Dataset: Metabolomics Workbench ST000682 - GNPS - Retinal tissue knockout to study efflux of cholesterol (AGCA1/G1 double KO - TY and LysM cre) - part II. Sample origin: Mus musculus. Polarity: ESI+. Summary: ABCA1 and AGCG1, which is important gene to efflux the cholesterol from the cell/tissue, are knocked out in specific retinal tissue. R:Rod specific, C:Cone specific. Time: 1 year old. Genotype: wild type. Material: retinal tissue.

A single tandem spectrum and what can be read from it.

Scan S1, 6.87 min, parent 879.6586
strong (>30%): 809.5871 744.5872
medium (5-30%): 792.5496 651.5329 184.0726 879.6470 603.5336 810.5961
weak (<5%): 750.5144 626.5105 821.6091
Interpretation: Ion formula probably C50H92N2O8P+. This ion alone may not settle the call.
